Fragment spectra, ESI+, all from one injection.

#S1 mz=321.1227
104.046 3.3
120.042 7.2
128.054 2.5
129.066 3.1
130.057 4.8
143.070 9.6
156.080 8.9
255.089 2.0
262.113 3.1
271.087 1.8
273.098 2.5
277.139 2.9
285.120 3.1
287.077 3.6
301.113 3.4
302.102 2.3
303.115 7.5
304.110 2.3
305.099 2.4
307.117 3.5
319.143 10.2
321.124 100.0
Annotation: C19H17N2O3+; most likely C19H16N2O3 as [M+H]+. No structure assigned. Observed at 556 s.

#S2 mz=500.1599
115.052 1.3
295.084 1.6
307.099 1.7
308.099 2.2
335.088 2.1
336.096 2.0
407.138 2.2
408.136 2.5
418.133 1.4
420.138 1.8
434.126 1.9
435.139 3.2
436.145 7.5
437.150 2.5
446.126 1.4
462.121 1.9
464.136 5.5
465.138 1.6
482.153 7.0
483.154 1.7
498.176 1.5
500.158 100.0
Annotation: Precursor loses 2 H2O to 464.136, 3 H2O to 446.126. Formula: undetermined. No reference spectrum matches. Observed at 568 s.

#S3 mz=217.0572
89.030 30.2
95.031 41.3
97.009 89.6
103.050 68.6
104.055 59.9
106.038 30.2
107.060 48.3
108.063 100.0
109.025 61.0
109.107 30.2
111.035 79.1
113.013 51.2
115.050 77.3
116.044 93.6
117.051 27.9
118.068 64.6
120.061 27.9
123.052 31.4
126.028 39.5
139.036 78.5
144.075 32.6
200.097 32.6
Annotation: Small ions: 107.060 C6H7N2+. Formula: undetermined. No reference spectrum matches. Observed at 519 s.

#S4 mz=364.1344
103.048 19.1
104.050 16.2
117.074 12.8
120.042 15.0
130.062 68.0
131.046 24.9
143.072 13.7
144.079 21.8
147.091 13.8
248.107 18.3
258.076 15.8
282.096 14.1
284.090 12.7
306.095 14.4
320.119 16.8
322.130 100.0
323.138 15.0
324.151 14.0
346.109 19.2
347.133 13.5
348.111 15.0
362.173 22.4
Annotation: Small ions: 104.050 C7H6N+. Formula: undetermined. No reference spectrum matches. Observed at 532 s.

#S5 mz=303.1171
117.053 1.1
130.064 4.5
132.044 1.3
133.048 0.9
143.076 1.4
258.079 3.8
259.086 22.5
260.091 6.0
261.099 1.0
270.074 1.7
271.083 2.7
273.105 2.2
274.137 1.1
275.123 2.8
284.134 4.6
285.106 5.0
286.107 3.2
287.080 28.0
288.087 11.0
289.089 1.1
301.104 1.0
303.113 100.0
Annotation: Precursor loses H2O to 285.106. Small ions: 130.064 C9H8N+. Commonly read as 130.064 (indole methylene), though other structures fit. Formula: undetermined. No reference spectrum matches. Observed at 552 s.

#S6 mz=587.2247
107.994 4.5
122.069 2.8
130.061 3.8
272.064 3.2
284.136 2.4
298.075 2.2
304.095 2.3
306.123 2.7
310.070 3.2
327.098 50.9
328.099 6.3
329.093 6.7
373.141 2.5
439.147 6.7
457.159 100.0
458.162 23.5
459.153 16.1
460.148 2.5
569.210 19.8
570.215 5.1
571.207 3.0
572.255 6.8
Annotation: Precursor loses H2O to 569.210. Formula: undetermined. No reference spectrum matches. Observed at 520 s.

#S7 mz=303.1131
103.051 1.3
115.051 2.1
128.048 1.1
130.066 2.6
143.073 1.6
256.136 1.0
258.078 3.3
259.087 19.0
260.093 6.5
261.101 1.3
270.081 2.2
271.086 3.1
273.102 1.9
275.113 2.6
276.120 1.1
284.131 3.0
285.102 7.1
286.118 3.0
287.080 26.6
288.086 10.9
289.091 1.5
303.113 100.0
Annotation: Precursor loses H2O to 285.102, CH4O to 271.086. Best ion formula, uncertain: C19H15N2O2+. Another ion of the same compound would help confirm this. Observed at 553 s.

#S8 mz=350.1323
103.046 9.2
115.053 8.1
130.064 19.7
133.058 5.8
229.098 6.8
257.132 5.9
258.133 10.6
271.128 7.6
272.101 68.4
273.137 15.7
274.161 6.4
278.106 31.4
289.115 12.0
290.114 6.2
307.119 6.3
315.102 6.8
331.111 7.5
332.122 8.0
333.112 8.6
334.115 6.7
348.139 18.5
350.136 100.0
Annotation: Precursor loses H2O to 332.122. Small ions: 130.064 C9H8N+. Commonly read as 130.064 (indole methylene), though other structures fit. Formula: undetermined. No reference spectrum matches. Observed at 536 s.

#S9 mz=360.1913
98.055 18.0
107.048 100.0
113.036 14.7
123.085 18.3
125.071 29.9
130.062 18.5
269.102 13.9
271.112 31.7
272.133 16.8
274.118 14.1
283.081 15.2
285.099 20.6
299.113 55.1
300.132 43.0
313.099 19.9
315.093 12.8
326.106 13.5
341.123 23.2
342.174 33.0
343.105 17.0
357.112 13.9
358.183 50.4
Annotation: Best ion formula, uncertain: C19H26N3O4+. Observed at 533 s.

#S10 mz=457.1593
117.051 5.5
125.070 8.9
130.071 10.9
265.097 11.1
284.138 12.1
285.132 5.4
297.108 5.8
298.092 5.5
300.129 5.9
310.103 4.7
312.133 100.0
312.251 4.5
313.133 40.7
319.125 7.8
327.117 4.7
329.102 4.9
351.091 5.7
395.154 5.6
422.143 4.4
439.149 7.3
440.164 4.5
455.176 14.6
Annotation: Formula candidates: C23H25N2O8+ (score 0.46, explains 82%). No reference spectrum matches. Observed at 521 s.

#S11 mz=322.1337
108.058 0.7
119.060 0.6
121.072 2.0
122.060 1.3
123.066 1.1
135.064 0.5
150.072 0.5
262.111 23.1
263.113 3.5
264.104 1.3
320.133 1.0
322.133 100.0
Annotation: Precursor loses C2H4O2 to 262.111. Small ions: 122.060 C7H8NO+. Formula: undetermined. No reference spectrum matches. Observed at 574 s.

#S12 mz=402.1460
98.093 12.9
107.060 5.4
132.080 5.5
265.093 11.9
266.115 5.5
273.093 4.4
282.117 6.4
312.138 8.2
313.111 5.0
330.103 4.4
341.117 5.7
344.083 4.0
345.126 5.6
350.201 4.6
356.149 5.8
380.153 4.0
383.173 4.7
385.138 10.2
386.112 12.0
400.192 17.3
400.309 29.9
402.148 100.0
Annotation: Small ions: 132.080 C9H10N+, 107.060 C6H7N2+. Formula: undetermined. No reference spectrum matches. Observed at 549 s.

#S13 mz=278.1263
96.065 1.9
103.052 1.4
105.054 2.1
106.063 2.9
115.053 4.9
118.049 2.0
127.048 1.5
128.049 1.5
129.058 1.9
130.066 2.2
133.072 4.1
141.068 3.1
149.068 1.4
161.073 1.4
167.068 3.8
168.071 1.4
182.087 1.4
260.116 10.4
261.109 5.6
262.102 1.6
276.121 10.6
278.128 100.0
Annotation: Precursor loses H2O to 260.116. Small ions: 130.066 C9H8N+, 128.049 C9H6N+, 118.049 C4H8NO3+, 105.054 C4H9O3+. Commonly read as 130.066 (indole methylene), though other structures fit. Formula: undetermined. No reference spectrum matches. Observed at 525 s.

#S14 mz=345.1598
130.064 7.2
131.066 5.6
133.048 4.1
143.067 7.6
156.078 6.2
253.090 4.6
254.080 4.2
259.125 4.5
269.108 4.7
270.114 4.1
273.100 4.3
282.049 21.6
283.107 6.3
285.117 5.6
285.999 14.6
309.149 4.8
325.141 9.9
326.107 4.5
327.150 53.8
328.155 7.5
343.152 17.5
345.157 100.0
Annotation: Precursor loses H2O to 327.150. Best ion formula, uncertain: C22H21N2O2+. Observed at 575 s.

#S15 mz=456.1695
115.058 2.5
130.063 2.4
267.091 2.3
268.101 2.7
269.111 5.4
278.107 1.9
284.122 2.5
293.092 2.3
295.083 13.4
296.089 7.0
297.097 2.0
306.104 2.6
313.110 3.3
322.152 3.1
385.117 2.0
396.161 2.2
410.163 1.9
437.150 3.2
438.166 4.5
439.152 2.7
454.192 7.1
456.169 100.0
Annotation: Precursor loses CH2O2 to 410.163. Formula: undetermined. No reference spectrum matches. Observed at 551 s.

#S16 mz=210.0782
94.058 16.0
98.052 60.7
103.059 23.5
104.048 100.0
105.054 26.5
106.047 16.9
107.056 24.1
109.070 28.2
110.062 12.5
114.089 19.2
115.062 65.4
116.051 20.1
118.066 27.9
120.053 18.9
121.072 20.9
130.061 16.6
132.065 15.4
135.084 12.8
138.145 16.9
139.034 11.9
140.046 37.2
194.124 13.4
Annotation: Small ions: 132.065 C5H10NO3+. Formula: undetermined. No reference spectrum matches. Observed at 563 s.

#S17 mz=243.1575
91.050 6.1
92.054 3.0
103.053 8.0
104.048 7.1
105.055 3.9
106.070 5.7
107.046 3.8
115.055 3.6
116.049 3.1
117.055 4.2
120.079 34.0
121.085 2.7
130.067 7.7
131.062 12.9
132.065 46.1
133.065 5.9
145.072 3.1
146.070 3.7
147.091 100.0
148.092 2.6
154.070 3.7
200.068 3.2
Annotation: Small ions: 147.091 C9H11N2+. Formula: undetermined. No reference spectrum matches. Observed at 530 s.

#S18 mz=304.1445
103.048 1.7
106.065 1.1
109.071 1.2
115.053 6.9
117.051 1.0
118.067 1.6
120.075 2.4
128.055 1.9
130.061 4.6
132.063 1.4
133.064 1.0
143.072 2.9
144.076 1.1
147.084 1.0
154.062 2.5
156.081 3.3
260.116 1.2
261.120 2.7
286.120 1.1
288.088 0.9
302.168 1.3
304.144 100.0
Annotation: C19H18N3O+; most likely C19H17N3O as [M+H]+. No structure assigned. Observed at 533 s.

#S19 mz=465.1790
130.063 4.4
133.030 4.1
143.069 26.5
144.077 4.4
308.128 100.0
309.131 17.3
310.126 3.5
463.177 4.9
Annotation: Formula candidates: C21H29N4O6S+ (score 0.20, explains 88%). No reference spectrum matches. Observed at 570 s.

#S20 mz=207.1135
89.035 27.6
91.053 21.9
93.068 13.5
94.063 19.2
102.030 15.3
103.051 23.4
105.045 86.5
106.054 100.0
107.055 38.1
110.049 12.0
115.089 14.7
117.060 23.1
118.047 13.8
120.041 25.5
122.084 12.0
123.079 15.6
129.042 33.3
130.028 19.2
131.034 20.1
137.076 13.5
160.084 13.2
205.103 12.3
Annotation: Small ions: 91.053 C7H7+. Commonly read as 91.053 (benzyl or tropylium), though other structures fit. Formula: undetermined. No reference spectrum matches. Observed at 567 s.

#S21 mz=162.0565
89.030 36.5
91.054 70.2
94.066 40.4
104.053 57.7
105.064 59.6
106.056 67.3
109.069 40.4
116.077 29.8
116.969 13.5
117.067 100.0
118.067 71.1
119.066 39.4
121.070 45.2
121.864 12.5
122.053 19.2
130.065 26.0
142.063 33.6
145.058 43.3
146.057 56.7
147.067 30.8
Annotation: Precursor loses CO2 to 118.067. Small ions: 130.065 C9H8N+. Commonly read as 130.065 (indole methylene), though other structures fit. Formula: undetermined. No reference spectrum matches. Observed at 572 s.

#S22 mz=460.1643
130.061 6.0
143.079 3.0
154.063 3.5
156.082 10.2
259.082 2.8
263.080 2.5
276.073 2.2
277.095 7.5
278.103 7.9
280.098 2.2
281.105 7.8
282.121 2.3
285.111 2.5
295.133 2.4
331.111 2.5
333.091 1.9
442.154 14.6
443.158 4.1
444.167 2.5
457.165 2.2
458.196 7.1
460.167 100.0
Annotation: Precursor loses H2O to 442.154, C6H12O6 to 280.098. Formula: undetermined. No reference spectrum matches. Observed at 547 s.

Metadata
Species: Streptomyces
MS platform: micrOTOF-Q II
Preparation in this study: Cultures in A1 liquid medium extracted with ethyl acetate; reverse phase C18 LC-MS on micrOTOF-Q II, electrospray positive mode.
This injection: medium: A1 liquid medium; insecticidal activity class: C; extract: ethyl acetate; material: bacterial culture extract; method: C18 reverse phase, ESI positive, micrOTOF-Q II; setting: deep sea
Dataset: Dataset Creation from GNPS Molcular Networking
